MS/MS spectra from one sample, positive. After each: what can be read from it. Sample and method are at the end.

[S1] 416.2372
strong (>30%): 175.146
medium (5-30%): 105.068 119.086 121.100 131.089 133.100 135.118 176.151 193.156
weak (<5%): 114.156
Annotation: C23H34N3O2S+; most likely C23H33N3O2S as [M+H]+. No structure assigned. (p = 0.73). RT 5.4 min.
Candidates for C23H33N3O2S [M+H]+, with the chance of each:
Cc1cc(C(C)(C)C)cc(C)c1CN1CCN(c2ccc(S(N)(=O)=O)cc2)CC1 (53%)
none of these (47%)
Fragment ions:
105.068 = C8H9+
121.100 = C9H13+
131.089 = C7H15S+
133.100 = C10H13+
175.146 = C13H19+

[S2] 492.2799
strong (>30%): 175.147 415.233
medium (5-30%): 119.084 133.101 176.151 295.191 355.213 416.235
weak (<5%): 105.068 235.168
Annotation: C23H42NO10+; most likely C23H38O10 as [M+NH4]+. No structure assigned. Likely class: Carboxylic acids and derivatives. (p = 0.85). RT 5.4 min.
Candidates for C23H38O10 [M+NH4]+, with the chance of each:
(4,6,7,9-tetraacetyloxy-5-propyldecan-2-yl) acetate, CCCC(C(CC(C)OC(C)=O)OC(C)=O)C(OC(C)=O)C(CC(C)OC(C)=O)OC(C)=O (9%)
CCCC(CC(CC(CC(CC(C)OC(C)=O)OC(C)=O)OC(C)=O)OC(C)=O)OC(C)=O (in silico) (5%)
none of these (86%)
Fragment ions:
105.068 = C8H9+
119.084 = C9H11+
175.147 = C13H19+
235.168 = C15H23O2+

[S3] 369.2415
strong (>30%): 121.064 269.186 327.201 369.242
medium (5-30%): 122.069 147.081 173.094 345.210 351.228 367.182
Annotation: Ion formula probably C24H33O3+. RT 5.5 min.

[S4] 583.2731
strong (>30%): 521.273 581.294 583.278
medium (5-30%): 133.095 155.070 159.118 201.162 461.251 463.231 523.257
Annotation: Low-mass fragments fit 155.070 C8H11O3+. RT 5.5 min.

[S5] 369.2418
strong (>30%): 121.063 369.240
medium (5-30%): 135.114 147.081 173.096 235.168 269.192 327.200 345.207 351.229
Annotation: Ion formula probably C24H33O3+. RT 5.5 min.

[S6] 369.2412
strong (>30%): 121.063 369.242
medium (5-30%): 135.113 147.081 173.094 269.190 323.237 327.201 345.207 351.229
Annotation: The ion is C24H33O3+. A better scan would help confirm this. (p = 0.95). RT 5.5 min.
Fragment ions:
121.063 = C8H9O+
173.094 = C12H13O+ (C12H20O2 lost)
351.229 = C24H31O2+ (H2O lost)
369.242 = precursor

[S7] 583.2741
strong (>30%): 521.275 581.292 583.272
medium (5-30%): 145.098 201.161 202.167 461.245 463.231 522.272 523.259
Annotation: Ion formula probably C27H44NaO12+. A better scan would help confirm this. RT 5.5 min.

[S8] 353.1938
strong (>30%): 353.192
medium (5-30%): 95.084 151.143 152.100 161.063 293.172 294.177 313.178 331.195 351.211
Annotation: Ion formula probably C17H30NaO6+. RT 5.5 min.

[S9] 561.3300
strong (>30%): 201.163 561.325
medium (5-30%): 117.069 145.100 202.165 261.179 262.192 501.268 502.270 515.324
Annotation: Low-mass fragments fit 145.100 C11H13+, 117.069 C9H9+. Ranked ion formulas (unconfirmed): C34H45N2O5+ 0.12. RT 5.6 min.

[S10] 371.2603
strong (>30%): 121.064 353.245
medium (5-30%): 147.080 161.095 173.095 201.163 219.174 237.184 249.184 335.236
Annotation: [M+H]+ of C24H34O3; best candidate, uncertain: 3-Oxochola-1,4-dien-24-oic Acid, CC(CCC(=O)O)C1CCC2C3CCC4=CC(=O)C=CC4(C)C3CCC12C. Likely class: Steroids and steroid derivatives. (p = 0.61). RT 5.6 min.
Candidates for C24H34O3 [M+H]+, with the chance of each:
3-Oxochola-1,4-dien-24-oic Acid, CC(CCC(=O)O)C1CCC2C3CCC4=CC(=O)C=CC4(C)C3CCC12C (61%)
none of these (39%)
Fragment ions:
121.064 = C8H9O+
147.080 = C10H11O+
161.095 = C11H13O+
173.095 = C12H13O+ (C12H22O2 lost)
201.163 = C15H21+ (C9H14O3 lost)
219.174 = C15H23O+ (C9H12O2 lost)
237.184 = C15H25O2+ (C9H10O lost)
249.184 = C16H25O2+ (C8H10O lost)
335.236 = C24H31O+ (2 H2O lost)
353.245 = C24H33O2+ (H2O lost)

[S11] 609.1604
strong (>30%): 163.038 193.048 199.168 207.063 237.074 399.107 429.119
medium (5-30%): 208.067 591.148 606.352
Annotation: C31H29O13+; most likely C31H28O13 as [M+H]+. No structure assigned. (p = 0.93). RT 5.6 min.
Fragment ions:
163.038 = C9H7O3+
193.048 = C10H9O4+
207.063 = C11H11O4+
237.074 = C12H13O5+
399.107 = C21H19O8+
591.148 = C31H27O12+ (H2O lost)

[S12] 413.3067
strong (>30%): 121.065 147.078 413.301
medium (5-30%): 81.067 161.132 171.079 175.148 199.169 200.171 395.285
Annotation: Ion formula probably C27H41O3+. A better scan would help confirm this. RT 5.6 min.

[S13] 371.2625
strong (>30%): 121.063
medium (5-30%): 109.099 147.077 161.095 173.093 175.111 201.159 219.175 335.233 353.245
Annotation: Ion formula probably C21H39O3S+. This ion alone may not settle the call. (p = 0.68). RT 5.7 min.
Fragment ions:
121.063 = C8H9O+
161.095 = C11H13O+
175.111 = C12H15O+ (C9H24O2S lost)
219.175 = C12H27OS+ (C9H12O2 lost)

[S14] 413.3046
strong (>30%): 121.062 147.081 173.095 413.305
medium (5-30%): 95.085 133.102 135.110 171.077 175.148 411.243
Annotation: Ion formula probably C27H41O3+. RT 5.7 min.

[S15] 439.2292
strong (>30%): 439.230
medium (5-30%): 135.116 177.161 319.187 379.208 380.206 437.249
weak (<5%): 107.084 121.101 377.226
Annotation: Low-mass fragments fit 135.116 C10H15+, 121.101 C9H13+, 107.084 C8H11+. RT 5.7 min.

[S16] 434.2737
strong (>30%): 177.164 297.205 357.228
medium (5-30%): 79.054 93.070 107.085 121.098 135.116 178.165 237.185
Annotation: The ion is C21H40NO8+. A better scan would help confirm this. RT 5.7 min.

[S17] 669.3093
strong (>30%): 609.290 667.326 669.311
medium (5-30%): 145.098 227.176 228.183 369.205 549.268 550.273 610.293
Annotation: Unassigned. RT 5.7 min.

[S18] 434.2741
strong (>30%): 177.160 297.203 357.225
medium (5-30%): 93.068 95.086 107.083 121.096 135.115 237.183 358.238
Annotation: C21H40NO8+; most likely C21H36O8 as [M+NH4]+. No structure assigned. (p = 0.94). RT 5.7 min.
Candidates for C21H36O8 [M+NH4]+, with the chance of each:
[7-acetyloxy-4,4-bis(3-acetyloxypropyl)heptyl] acetate, CC(=O)OCCCC(CCCOC(C)=O)(CCCOC(C)=O)CCCOC(C)=O (7%)
[(2S,3S,4R)-2,3,4-triacetyloxytridecyl] acetate, CCCCCCCCCC(OC(C)=O)C(OC(C)=O)C(COC(C)=O)OC(C)=O (5%)
none of these (88%)
Fragment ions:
95.086 = C7H11+
135.115 = C10H15+
237.183 = C15H25O2+ (C6H15NO6 lost)
297.203 = C17H29O4+ (C4H11NO4 lost)
357.225 = C19H33O6+ (C2H7NO2 lost)

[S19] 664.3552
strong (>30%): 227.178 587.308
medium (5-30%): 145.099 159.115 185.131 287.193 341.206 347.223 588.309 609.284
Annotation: Ion formula probably C31H54NO14+. This ion alone may not settle the call. (p = 0.78). RT 5.7 min.
Fragment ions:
145.099 = C11H13+
159.115 = C12H15+
185.131 = C14H17+
227.178 = C17H23+
347.223 = C24H29NO+•

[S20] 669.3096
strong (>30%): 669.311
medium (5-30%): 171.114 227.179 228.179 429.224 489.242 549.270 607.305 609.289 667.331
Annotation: Losses from the precursor: C6H12O6 to 489.242. RT 5.7 min.

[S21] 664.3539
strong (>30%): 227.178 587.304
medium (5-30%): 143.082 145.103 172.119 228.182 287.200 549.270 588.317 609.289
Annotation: Ion formula probably C31H54NO14+. This ion alone may not settle the call. (p = 0.79). RT 5.7 min.
Fragment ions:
227.178 = C17H23+
549.270 = C25H43NO12+•
587.304 = C29H47O12+ (C2H7NO2 lost)
588.317 = C25H50NO14+ (C6H4 lost)

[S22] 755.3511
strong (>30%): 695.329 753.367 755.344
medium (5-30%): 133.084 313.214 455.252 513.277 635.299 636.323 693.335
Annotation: Unknown. RT 5.7 min.

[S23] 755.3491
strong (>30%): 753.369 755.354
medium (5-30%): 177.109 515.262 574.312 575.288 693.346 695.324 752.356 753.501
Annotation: Losses from the precursor: C2H4O2 to 695.324. RT 5.8 min.

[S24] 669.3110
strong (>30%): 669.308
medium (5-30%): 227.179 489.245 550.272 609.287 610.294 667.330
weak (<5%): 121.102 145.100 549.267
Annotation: Ion formula probably C31H50NaO14+. A better scan would help confirm this. (p = 0.90). RT 5.8 min.
Fragment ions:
145.100 = C11H13+
227.179 = C17H23+
489.245 = C25H38NaO8+ (C6H12O6 lost)
549.267 = C29H41O10+ (C2H9NaO4 lost)
669.308 = precursor

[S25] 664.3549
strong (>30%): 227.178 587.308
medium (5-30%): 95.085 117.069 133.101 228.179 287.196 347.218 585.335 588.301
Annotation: Ion formula probably C31H54NO14+. This ion alone may not settle the call. (p = 0.78). RT 5.8 min.
Fragment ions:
95.085 = C7H11+
117.069 = C9H9+
227.178 = C17H23+
347.218 = C21H31O4+

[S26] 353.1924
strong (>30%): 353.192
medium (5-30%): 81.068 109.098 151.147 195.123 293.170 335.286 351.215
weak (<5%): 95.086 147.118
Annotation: Ion formula probably C17H30NaO6+. A better scan would help confirm this. RT 5.8 min.

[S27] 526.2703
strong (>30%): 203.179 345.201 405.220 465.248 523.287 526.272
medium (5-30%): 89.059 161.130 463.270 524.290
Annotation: Low-mass fragments fit 89.059 C4H9O2+. RT 5.8 min.

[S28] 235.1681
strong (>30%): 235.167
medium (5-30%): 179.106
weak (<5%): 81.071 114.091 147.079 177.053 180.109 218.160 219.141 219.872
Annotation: Likely 3,5-Ditert-butyl-4-hydroxybenzaldehyde, CC(C)(C)c1cc(C=O)cc(C(C)(C)C)c1O (C15H22O2, [M+H]+). A better scan would help confirm this. (p = 0.74). RT 5.9 min.
Candidates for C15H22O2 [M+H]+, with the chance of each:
3,5-Ditert-butyl-4-hydroxybenzaldehyde, CC(C)(C)c1cc(C=O)cc(C(C)(C)C)c1O (74%)
3,5-Di-tert-butylsalicylaldehyde, CC(C)(C)c1cc(C=O)c(O)c(C(C)(C)C)c1 (11%)
none of these (15%)
Fragment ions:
147.079 = C10H11O+ (C5H12O lost)
179.106 = C11H15O2+ (C4H8 lost)
235.167 = precursor

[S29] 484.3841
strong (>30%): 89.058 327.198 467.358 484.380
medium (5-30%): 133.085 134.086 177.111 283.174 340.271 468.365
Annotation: The ion is C24H54NO8+. Likely class: Organooxygen compounds. (p = 0.99). RT 5.9 min.
Fragment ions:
89.058 = C4H9O2+
133.085 = C6H13O3+
177.111 = C8H17O4+
283.174 = C12H27O7+
327.198 = C14H31O8+ (C10H23N lost)
484.380 = precursor

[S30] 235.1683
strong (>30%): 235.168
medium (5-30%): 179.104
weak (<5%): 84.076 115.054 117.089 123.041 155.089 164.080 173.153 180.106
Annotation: C15H23O2+; most likely C15H22O2 as [M+H]+. No structure assigned. A better scan would help confirm this. (p = 0.77). RT 5.9 min.
Fragment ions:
115.054 = C9H7+ (C6H16O2 lost)
117.089 = C6H13O2+ (C9H10 lost)
179.104 = C11H15O2+ (C4H8 lost)
235.168 = precursor

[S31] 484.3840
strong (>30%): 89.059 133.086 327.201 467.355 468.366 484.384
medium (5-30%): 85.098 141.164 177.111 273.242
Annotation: Losses from the precursor: NH3 to 467.355. Low-mass fragments fit 89.059 C4H9O2+. Commonly read as 89.059 (polyethylene glycol unit), though other structures fit. RT 5.9 min.

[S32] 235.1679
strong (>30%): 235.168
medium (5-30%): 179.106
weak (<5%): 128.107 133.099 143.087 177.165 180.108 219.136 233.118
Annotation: C15H23O2+; most likely C15H22O2 as [M+H]+. No structure assigned. A better scan would help confirm this. (p = 0.83). RT 5.9 min.
Fragment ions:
179.106 = C11H15O2+ (C4H8 lost)
219.136 = C14H19O2+ (CH4 lost)
235.168 = precursor

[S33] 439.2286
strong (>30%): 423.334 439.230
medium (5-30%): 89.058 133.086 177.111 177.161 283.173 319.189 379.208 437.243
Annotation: Low-mass fragments fit 133.086 C6H13O3+, 89.058 C4H9O2+. Commonly read as 133.086 (polyethylene glycol unit), 89.058 (polyethylene glycol unit), though other structures fit. RT 5.9 min.

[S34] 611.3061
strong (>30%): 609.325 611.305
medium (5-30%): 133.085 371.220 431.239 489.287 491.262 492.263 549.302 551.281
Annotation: Losses from the precursor: C2H4O2 to 551.281, C6H12O6 to 431.239. RT 5.9 min.

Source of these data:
Sample origin: Homo sapiens
Mass spectrometer: maXis impact HD
Study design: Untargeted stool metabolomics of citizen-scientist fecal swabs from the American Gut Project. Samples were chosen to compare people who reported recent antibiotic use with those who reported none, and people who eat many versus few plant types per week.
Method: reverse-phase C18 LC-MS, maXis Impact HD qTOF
Material: stool (fecal swab)
Extract: 90% ethanol-water
Study: American Gut Phase 1 - Metabolomics
Tags: human, stool, fecal, metabolome
Repository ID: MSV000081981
